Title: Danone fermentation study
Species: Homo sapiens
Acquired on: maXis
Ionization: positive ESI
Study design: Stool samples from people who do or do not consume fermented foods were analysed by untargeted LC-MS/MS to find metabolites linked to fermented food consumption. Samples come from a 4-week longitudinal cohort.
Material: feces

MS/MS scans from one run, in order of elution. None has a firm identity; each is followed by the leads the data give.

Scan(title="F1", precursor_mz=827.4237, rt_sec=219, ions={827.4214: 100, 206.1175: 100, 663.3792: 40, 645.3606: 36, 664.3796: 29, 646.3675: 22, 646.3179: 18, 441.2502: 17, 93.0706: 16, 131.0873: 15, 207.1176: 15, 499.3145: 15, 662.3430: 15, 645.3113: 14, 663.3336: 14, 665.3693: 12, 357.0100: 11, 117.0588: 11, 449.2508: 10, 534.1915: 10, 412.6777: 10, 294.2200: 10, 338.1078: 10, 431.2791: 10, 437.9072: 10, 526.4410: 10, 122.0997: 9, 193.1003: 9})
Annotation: Mass differences fit C6H10O5 to 665.3693. Fragments with one fitting formula: 93.0706 C7H9+. Formula: undetermined. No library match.

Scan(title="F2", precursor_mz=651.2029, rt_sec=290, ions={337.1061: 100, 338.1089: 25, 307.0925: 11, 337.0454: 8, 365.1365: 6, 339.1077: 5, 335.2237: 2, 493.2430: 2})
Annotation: Ranked ion formulas (unconfirmed): C29H35N2O15+ (score 0.22, explains 74%). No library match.

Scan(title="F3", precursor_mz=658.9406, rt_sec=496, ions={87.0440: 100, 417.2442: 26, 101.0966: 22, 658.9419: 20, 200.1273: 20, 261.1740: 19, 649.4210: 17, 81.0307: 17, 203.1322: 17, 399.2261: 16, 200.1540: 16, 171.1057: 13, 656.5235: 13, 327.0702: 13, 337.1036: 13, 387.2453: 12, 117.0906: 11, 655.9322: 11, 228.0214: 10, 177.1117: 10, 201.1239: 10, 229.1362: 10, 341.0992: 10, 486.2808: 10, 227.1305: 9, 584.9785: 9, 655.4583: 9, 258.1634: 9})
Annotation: Fragments with one fitting formula: 101.0966 C6H13O+, 87.0440 C4H7O2+. Formula: undetermined. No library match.

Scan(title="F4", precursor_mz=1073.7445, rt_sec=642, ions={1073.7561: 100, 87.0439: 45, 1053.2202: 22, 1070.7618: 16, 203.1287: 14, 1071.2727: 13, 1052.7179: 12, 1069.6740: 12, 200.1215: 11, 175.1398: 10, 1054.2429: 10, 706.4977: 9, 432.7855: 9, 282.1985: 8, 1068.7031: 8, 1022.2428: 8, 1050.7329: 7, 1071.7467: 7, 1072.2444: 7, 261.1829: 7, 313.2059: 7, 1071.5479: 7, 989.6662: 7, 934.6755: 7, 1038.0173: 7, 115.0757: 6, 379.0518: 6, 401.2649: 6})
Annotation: Fragments with one fitting formula: 115.0757 C6H11O2+, 87.0439 C4H7O2+. Formula: undetermined. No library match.

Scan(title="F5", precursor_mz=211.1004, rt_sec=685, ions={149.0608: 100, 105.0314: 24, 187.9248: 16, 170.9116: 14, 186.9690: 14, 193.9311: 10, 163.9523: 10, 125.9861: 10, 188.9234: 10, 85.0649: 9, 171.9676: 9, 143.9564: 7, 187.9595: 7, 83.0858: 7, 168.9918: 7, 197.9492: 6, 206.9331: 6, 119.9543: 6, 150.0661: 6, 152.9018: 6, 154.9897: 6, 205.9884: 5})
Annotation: Fragments with one fitting formula: 83.0858 C6H11+. Formula: undetermined. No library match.
